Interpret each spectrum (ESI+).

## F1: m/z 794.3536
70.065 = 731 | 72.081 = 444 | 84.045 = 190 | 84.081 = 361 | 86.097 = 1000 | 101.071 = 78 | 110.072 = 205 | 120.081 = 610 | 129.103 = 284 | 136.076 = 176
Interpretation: Likely formula C37H53N7O9S ([M+Na]+, ion C37H53N7NaO9S+). This ion alone may not settle the call. tR 239 s.
Peaks: 136.076 C8H10NO+ | 120.081 C8H10N+ | 110.072 C5H8N3+ | 101.071 C4H9N2O+ | 86.097 C5H12N+ | 84.081 C5H10N+ | 84.045 C4H6NO+ | 72.081 C4H10N+ | 70.065 C4H8N+

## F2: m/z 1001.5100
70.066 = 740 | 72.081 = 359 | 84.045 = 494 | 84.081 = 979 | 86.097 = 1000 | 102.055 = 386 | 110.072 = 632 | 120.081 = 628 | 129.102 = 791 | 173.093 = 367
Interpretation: Likely formula C24H35N5O6 ([2M+Na]+, ion C48H70N10NaO12+). This ion alone may not settle the call. tR 241 s.
Peaks: 173.093 C7H13N2O3+ | 120.081 C8H10N+ | 110.072 C5H8N3+ | 102.055 C4H8NO2+ | 86.097 C5H12N+ | 84.081 C5H10N+ | 84.045 C4H6NO+ | 72.081 C4H10N+ | 70.066 C4H8N+

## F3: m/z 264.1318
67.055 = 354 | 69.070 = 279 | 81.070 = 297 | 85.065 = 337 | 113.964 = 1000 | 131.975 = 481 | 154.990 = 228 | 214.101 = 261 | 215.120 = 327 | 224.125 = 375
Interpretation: Small ions: 85.065 C5H9O+, 81.070 C6H9+, 69.070 C5H9+, 67.055 C5H7+. No formula scored well. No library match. tR 282 s.

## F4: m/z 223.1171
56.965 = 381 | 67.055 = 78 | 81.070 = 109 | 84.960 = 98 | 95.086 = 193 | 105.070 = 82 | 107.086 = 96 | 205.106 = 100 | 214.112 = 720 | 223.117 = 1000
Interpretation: Ion formula probably C9H19O6+. The call may need more than this one scan. tR 290 s.

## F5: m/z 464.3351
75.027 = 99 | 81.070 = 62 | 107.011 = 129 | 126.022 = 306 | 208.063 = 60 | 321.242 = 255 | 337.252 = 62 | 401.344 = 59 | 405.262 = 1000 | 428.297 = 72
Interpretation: A weak lead: CAR 18:1;O, C25H47NO5, [M+Na]+. tR 313 s.
Peaks: 405.262 C22H38NaO5+ (loss of C3H9N) | 337.252 C24H33O+ | 107.011 C4H4NaO2+ | 81.070 C6H9+

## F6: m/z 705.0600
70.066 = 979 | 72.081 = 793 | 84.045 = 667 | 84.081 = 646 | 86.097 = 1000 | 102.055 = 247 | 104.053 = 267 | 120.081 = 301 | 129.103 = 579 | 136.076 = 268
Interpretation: Small ions: 136.076 C8H10NO+, 120.081 C8H10N+, 102.055 C4H8NO2+, 86.097 C5H12N+, 84.081 C5H10N+, 84.045 C4H6NO+, 72.081 C4H10N+, 70.066 C4H8N+. No formula scored well. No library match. tR 319 s.

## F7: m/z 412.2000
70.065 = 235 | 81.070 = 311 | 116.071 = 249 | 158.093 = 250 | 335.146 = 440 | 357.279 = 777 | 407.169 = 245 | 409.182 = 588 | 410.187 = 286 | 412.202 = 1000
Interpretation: Small ions: 116.071 C5H10NO2+, 81.070 C6H9+, 70.065 C4H8N+. No formula scored well. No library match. tR 343 s.

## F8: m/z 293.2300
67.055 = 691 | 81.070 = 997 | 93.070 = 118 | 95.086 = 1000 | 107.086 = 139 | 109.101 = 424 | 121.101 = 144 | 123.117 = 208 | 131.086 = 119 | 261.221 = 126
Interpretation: Small ions: 123.117 C9H15+, 121.101 C9H13+, 109.101 C8H13+, 107.086 C8H11+, 95.086 C7H11+, 93.070 C7H9+, 81.070 C6H9+, 67.055 C5H7+. Ranked ion formulas (unconfirmed): C19H33S+, score 0.24. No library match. tR 434 s.

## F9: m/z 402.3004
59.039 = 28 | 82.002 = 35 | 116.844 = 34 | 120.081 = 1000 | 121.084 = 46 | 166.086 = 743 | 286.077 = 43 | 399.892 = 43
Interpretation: A weak lead: FA 16:1 amide of phenylalanine, C25H39NO3, [M+H]+. tR 462 s.
Peaks: 166.086 C9H12NO2+ | 120.081 C8H10N+

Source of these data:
Organism or sample type: Mus musculus
MS platform: Q Exactive
Preparation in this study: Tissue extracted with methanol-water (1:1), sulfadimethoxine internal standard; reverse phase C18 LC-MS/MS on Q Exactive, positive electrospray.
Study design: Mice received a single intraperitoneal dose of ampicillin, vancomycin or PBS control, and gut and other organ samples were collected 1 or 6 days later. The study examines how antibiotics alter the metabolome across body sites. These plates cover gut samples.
Run details: material: ileum; method: reverse phase C18, positive ESI, Q Exactive; extract: methanol-water (1:1)
Dataset: ABX 3D Mouse Plates 1-16
Keywords: 3DMouse
